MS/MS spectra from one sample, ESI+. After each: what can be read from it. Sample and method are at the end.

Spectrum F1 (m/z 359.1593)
299.139;100 = C17H19N2O3+|225.102;52 = C14H13N2O+|285.125;43|255.112;37 = C15H15N2O2+|241.131;31 = C15H17N2O+|271.141;31 = C16H19N2O2+|227.119;26|226.107;25|213.105;23|282.111;23 = C17H16NO3+|286.127;22|283.110;19|239.123;17|300.141;16
Best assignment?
Ion C19H23N2O5+, likely [M+H]+ of C19H22N2O5; structure open. Estimated probability 0.87. Observed at 4.3 min.

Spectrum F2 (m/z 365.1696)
205.098;100 = C11H13N2O2+|190.085;47 = C11H12NO2+|162.083;41|141.053;33 = C7H9O3+|177.102;30 = C10H13N2O+|188.069;28 = C11H10NO2+|136.074;28 = C8H10NO+|187.086;25 = C11H11N2O+|207.113;21 = C11H15N2O2+|206.104;20|365.167;19 = C18H25N2O6+ precursor|269.131;15|148.075;13 = C9H10NO+|315.134;13 = C17H19N2O4+
Annotation?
Tentative composition C18H25N2O6+. Another ion of the same compound would help confirm this. Estimated probability 0.86. Observed at 4.2 min.

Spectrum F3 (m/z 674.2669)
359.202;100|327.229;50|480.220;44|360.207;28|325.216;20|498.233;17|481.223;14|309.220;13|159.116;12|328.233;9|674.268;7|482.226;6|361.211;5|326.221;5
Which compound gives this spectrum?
Losses from the precursor: C6H8O6 to 498.233. Small ions: 159.116 C12H15+. No formula scored well. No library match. Observed at 4.1 min.

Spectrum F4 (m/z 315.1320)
255.113;100 = C15H15N2O2+|227.117;91 = C14H15N2O+|241.097;89 = C14H13N2O2+|240.090;63|256.096;58 = C15H14NO3+|239.117;48 = C15H15N2O+|210.090;45 = C14H12NO+|213.101;43 = C13H13N2O+|212.094;43|226.076;40|225.102;26 = C14H13N2O+|211.090;25|200.106;25 = C13H14NO+|184.102;24
What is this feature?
Ion C17H19N2O4+, likely [M+H]+ of C17H18N2O4; structure open. Estimated probability 0.84. Observed at 4.0 min.
Ranked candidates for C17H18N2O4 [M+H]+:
  DMCM, CCc1c(C(=O)OC)ncc2[nH]c3cc(OC)c(OC)cc3c12 (0.11)
  none of these (0.89)

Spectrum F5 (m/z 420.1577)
299.138;100 = C17H19N2O3+|300.140;23|271.142;22 = C16H19N2O2+|331.112;10|271.090;10 = C15H15N2OS+|297.119;9|227.116;6 = C14H15N2O+|225.096;6|313.094;5|212.128;5 = C11H18NO3+|240.122;5 = C12H18NO4+|255.124;5|272.148;4|284.119;4
What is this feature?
Ion C20H26N3O5S+, likely [M+H]+ of C20H25N3O5S; structure open. Estimated probability 0.72. Observed at 4.1 min.

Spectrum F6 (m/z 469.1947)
299.139;100|205.096;47 = C11H13N2O2+|207.112;39 = C11H15N2O2+|164.095;29|206.103;25|190.085;21 = C11H12NO2+|411.151;21 = C22H23N2O6+|163.088;20|162.088;20|187.085;19 = C11H11N2O+|300.142;17|410.145;15|188.092;14 = C8H14NO4+|271.143;13 = C16H19N2O2+
Best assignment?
Tentative composition C25H29N2O7+. Estimated probability 0.57. Observed at 4.5 min.

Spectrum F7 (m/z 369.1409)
337.113;100 = C17H18N2NaO4+|338.116;24|255.113;19 = C15H15N2O2+|256.116;9|241.095;7|227.081;6|227.115;6|325.123;4|228.123;4 = C11H18NO4+|310.114;4|347.089;3|339.119;3|334.084;3|335.090;3
Annotation?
Tentative composition C18H22N2NaO5+. Another ion of the same compound would help confirm this. Estimated probability 0.82. Observed at 4.3 min.

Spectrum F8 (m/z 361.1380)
299.136;100 = C17H19N2O3+|255.112;30 = C15H15N2O2+|271.142;27 = C16H19N2O2+|300.139;21|225.079;17|284.112;15 = C13H18NO6+|242.104;14|225.097;14|240.124;14|257.127;13 = C15H17N2O2+|239.118;12 = C15H15N2O+|227.116;11 = C14H15N2O+|212.129;11|243.111;11 = C14H15N2O2+
What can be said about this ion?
Ion C18H21N2O6+, likely [M+H]+ of C18H20N2O6; structure open. Estimated probability 0.90. Observed at 3.6 min.

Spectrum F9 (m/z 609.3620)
180.101;100 = C10H14NO2+|484.280;32|359.197;19|303.169;15 = C17H23N2O3+|609.366;13|485.286;10|181.103;9|360.202;4|358.189;3|486.278;3|124.075;3|304.171;2
What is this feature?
Tentative composition C34H49N4O6+. A better scan would help confirm this. Estimated probability 0.71. Observed at 4.5 min.
Ranked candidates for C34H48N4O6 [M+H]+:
  CCC1C(=O)NC(C(C)C2=NC(=Cc3[nH]c(CC4NC(=O)C(C)C4CC)c(C)c3CCC(=O)O)C(CCC(=O)O)=C2C)C1C (0.10)
  none of these (0.90)

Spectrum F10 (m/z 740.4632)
133.085;100 = C6H13O3+|177.110;53 = C8H17O4+|723.434;20 = C32H67O17+|89.060;15 = C4H9O2+|221.138;13 = C10H21O5+|175.094;9|724.434;9 = C31H66NO17+|740.468;8 = C32H70NO17+ precursor|265.164;8 = C12H25O6+|131.070;7 = C6H11O3+|134.091;6|219.122;6 = C10H19O5+|222.132;6 = C9H20NO5+|299.131;5 = C11H23O9+
Identity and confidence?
Tentatively HO-PEG16-OH, OCCOCCOCCOCCOCCOCCOCCOCCOCCOCCOCCOCCOCCOCCOCCOCCO (C32H66O17, [M+NH4]+). Likely class: Organooxygen compounds. Estimated probability 0.66. Observed at 3.6 min.
Ranked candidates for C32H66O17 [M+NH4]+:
  HO-PEG16-OH, OCCOCCOCCOCCOCCOCCOCCOCCOCCOCCOCCOCCOCCOCCOCCOCCO (0.66)
  none of these (0.34)

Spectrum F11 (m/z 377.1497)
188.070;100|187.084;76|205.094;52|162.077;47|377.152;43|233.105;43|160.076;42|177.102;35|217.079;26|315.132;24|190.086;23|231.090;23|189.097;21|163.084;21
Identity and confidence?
Losses from the precursor: C6H10O4 to 231.090. Formula candidates: C22H21N2O4+, score 0.71; C19H25N2O4S+, score 0.21. Top candidate: [M+H]+ of C22H20N2O4. If C22H21N2O4+: main product ions: 233.105 C16H13N2+, 231.090 C16H11N2+, 205.094 C11H13N2O2+, 190.086 C11H12NO2+, 188.070 C11H10NO2+, 187.084 C11H11N2O+, 177.102 C10H13N2O+, 160.076 C10H10NO+. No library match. Observed at 3.9 min.

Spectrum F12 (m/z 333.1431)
255.111;100 = C15H15N2O2+|241.096;46 = C14H13N2O2+|227.116;40 = C14H15N2O+|256.096;34 = C15H14NO3+|240.088;33|210.092;21 = C14H12NO+|283.106;20 = C16H15N2O3+|227.082;16 = C13H11N2O2+|228.105;16|212.094;16|213.101;14 = C13H13N2O+|200.105;13 = C13H14NO+|238.086;12 = C15H12NO2+|239.081;11 = C14H11N2O2+
Identity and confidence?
Tentative composition C17H21N2O5+. Another ion of the same compound would help confirm this. Estimated probability 0.83. Observed at 4.0 min.

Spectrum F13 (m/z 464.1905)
203.069;100 = C12H11O3+|288.158;74 = C17H22NO3+|297.124;69 = C22H17O+|299.139;30|289.156;21 = C21H21O+|204.071;16|137.062;15|389.094;13|255.113;13|187.111;11 = C13H15O+|148.076;9 = C9H10NO+|185.093;9|361.183;8|299.064;7
Annotation?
Ion C23H30NO9+, likely [M+H]+ of C23H29NO9; structure open. A better scan would help confirm this. Estimated probability 0.80. Observed at 4.0 min.
Ranked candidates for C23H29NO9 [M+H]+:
  COc1cc(C=CC=CC(=O)N2CCCCC2)ccc1OC1OC(C(=O)O)C(O)C(O)C1O (in silico) (0.16)
  none of these (0.84)

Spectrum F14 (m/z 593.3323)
344.171;100|343.164;73 = C19H23N2O4+|593.332;24 = C33H45N4O6+ precursor|345.174;21|468.248;18|469.254;15 = C28H37O6+|470.258;4|591.317;3|346.177;2|466.234;2
Annotation?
Ion C33H45N4O6+, likely [M+H]+ of C33H44N4O6; structure open. Likely class: Tetrapyrroles and derivatives. Estimated probability 0.73. Observed at 4.1 min.
Ranked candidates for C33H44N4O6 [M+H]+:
  CCC1=C(C)C(Cc2[nH]c(C=C3N=C(CC4NC(=O)C(C)C4CC)C(C)=C3CCC(=O)O)c(CCC(=O)O)c2C)NC1=O (in silico) (0.16)
  none of these (0.84)

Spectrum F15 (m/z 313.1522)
239.117;100 = C15H15N2O+|225.102;80 = C14H13N2O+|313.155;63 = C18H21N2O3+ precursor|211.123;49 = C14H15N2+|241.133;41 = C15H17N2O+|240.123;34|254.141;34|271.142;33 = C16H19N2O2+|227.116;31 = C14H15N2O+|224.094;31|197.108;29 = C13H13N2+|241.098;26|226.108;25|212.130;25
What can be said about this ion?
Ion C18H21N2O3+, likely [M+H]+ of C18H20N2O3; structure open. Estimated probability 0.76. Observed at 3.9 min.

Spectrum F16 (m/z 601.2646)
299.138;100 = C17H19N2O3+|300.140;14|285.122;11 = C16H17N2O3+|301.145;6|297.124;6|313.154;5 = C18H21N2O3+|287.138;5 = C16H19N2O3+|255.110;4 = C15H15N2O2+|583.258;4|477.236;4|286.126;4|136.075;3|284.116;3|210.084;3
Identity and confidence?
Ion C33H37N4O7+, likely [M+H]+ of C33H36N4O7; structure open. Likely class: Tetrapyrroles and derivatives. Estimated probability 0.90. Observed at 4.6 min.

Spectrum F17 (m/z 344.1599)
255.112;100 = C15H15N2O2+|241.096;39 = C14H13N2O2+|227.117;28 = C14H15N2O+|240.089;27|283.106;27 = C16H15N2O3+|226.073;16|210.090;13 = C14H12NO+|268.082;11|212.096;9|238.086;9 = C15H12NO2+|227.081;8 = C13H11N2O2+|266.081;8 = C16H12NO3+|213.102;8 = C13H13N2O+|199.122;6 = C13H15N2+
Annotation?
Tentative composition C18H22N3O4+. Estimated probability 0.52. Observed at 4.3 min.

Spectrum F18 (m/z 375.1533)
297.122;100 = C17H17N2O3+|325.119;100|255.114;95|313.153;92 = C18H21N2O3+|239.118;77 = C15H15N2O+|267.111;76 = C16H15N2O2+|283.107;58 = C16H15N2O3+|251.115;57 = C16H15N2O+|284.112;51 = C13H18NO6+|281.127;49 = C17H17N2O2+|266.102;45 = C13H16NO5+|253.131;42 = C16H17N2O+|227.115;39 = C14H15N2O+|225.101;38 = C14H13N2O+
Identity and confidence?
Ion C19H23N2O6+, likely [M+H]+ of C19H22N2O6; structure open. Estimated probability 0.71. Observed at 4.1 min.

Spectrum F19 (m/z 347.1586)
215.117;100 = C13H15N2O+|255.111;15 = C15H15N2O2+|216.120;15|241.133;11 = C15H17N2O+|187.122;9 = C12H15N2+|227.117;9 = C14H15N2O+|269.129;7 = C16H17N2O2+|240.089;7|301.155;5 = C17H21N2O3+|174.091;5 = C11H12NO+|146.096;5 = C10H12N+|213.101;4 = C13H13N2O+|213.136;4|299.132;4
Which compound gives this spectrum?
Ion C18H23N2O5+, likely [M+H]+ of C18H22N2O5; structure open. Estimated probability 0.87. Observed at 4.0 min.

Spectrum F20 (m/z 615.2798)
255.112;100 = C15H15N2O2+|365.147;83 = C21H21N2O4+|301.117;61 = C16H17N2O4+|299.137;51 = C17H19N2O3+|315.169;37 = C18H23N2O3+|283.108;36|612.365;31|313.152;28 = C18H21N2O3+|366.153;25|300.141;24|490.233;24|315.132;24 = C17H19N2O4+|224.109;24|613.290;22
Best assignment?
Tentative composition C34H39N4O7+. Estimated probability 0.54. Observed at 4.1 min.

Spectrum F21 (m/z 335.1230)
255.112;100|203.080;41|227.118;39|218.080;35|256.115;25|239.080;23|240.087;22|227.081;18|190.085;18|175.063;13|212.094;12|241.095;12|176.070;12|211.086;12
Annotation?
Likely calcium adduct ion: CaC10H23N4O6+. Estimated probability 0.52. Observed at 3.8 min.

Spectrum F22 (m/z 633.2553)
299.140;100 = C22H19O+|633.256;81 = C33H37N4O9+ precursor|301.118;61 = C16H17N2O4+|255.112;60 = C15H15N2O2+|300.137;32|313.154;30 = C18H21N2O3+|315.132;29 = C17H19N2O4+|256.117;28|333.145;21|283.109;21 = C21H15O+|327.134;21|229.094;19 = C13H13N2O2+|601.229;19 = C32H33N4O8+|285.117;17
Identity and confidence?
Tentative composition C33H37N4O9+. This spectrum alone may not be enough to confirm it. Estimated probability 0.61. Observed at 4.2 min.

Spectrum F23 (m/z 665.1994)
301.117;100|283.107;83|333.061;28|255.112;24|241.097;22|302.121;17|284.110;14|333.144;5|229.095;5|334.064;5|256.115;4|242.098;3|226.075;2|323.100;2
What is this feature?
Formula candidates: C26H37N2O18+, score 0.12. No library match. Observed at 3.8 min.

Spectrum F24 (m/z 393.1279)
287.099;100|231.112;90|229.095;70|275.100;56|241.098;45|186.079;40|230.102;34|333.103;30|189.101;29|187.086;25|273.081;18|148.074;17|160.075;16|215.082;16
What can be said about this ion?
Likely calcium adduct ion: CaC14H27NO9+. Estimated probability 0.55. Observed at 3.7 min.

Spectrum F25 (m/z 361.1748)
255.111;100 = C15H15N2O2+|215.120;38|227.118;37 = C14H15N2O+|243.114;23|299.138;20 = C17H19N2O3+|210.091;18 = C14H12NO+|256.113;18|269.126;16 = C16H17N2O2+|241.096;14 = C14H13N2O2+|300.142;13|297.133;11|238.087;10|242.105;10|285.124;10 = C16H17N2O3+
Identity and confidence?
Ion C19H25N2O5+, likely [M+H]+ of C19H24N2O5; structure open. A better scan would help confirm this. Estimated probability 0.85. Observed at 4.6 min.

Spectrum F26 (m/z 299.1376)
225.102;100 = C14H13N2O+|211.122;71 = C14H15N2+|239.117;71 = C15H15N2O+|212.129;66|299.139;61 = C17H19N2O3+ precursor|271.143;56 = C16H19N2O2+|197.107;27 = C13H13N2+|240.124;25|255.109;24|241.096;23 = C14H13N2O2+|226.105;22|224.095;21|198.114;20|212.098;20
What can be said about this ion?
Ion C17H19N2O3+, likely [M+H]+ of C17H18N2O3; structure open. Estimated probability 0.78. Observed at 4.0 min.

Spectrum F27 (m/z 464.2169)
297.123;100 = C17H17N2O3+|464.218;53 = C26H30N3O5+ precursor|298.126;22|404.196;10 = C24H26N3O3+|271.109;6 = C20H15O+|269.128;5 = C16H17N2O2+|332.174;5 = C21H22N3O+|279.114;4|386.185;3|299.135;3|237.103;3|391.186;3|238.110;3|330.162;3
What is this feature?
Ion C26H30N3O5+, likely [M+H]+ of C26H29N3O5; structure open. Likely class: Tetrapyrroles and derivatives. Estimated probability 0.82. Observed at 4.2 min.

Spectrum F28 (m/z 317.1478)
148.076;100 = C9H10NO+|210.092;53|299.142;52|194.081;50 = C10H12NO3+|166.086;49 = C9H12NO2+|211.122;35 = C14H15N2+|271.142;35 = C16H19N2O2+|212.101;34|227.117;33 = C14H15N2O+|134.061;27 = C8H8NO+|225.102;24 = C14H13N2O+|211.098;24|240.122;21 = C12H18NO4+|239.112;21
Best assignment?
Ion C17H21N2O4+, likely [M+H]+ of C17H20N2O4; structure open. Estimated probability 0.80. Observed at 3.8 min.

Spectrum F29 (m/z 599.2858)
313.154;100 = C18H21N2O3+|285.124;52|299.140;30|301.154;28 = C17H21N2O3+|267.111;26 = C16H15N2O2+|582.255;26 = C34H36N3O6+|314.157;26|227.117;19 = C14H15N2O+|300.145;16|315.164;14 = C13H23N4O5+|599.285;13 = C34H39N4O6+ precursor|286.129;13|282.110;13|490.215;12
Which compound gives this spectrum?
Tentatively C=CC1=C(C)C(=Cc2[nH]c(Cc3[nH]c(C=C4NC(=O)C(C)=C4C=C)c(C)c3CCC(=O)O)c(CCC(=O)OC)c2C)NC1=O or a related isomer (C34H38N4O6, [M+H]+). Likely class: Tetrapyrroles and derivatives. Estimated probability 0.51. Observed at 4.3 min.
Ranked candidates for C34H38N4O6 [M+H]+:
  C=CC1=C(C)C(=Cc2[nH]c(Cc3[nH]c(C=C4NC(=O)C(C)=C4C=C)c(C)c3CCC(=O)O)c(CCC(=O)OC)c2C)NC1=O (0.06)
  C=CC1=C(C)C(=O)NC1=Cc1[nH]c(Cc2[nH]c(C=C3NC(=O)C(C)=C3C=C)c(C)c2CCC(=O)OC)c(CCC(=O)O)c1C (0.04)
  none of these (0.90)

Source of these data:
Organism: Homo sapiens
Acquired on: maXis
Study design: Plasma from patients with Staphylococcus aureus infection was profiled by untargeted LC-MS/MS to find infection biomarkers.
Run details: material: plasma
Dataset: S aureus infection biomarkers
MassIVE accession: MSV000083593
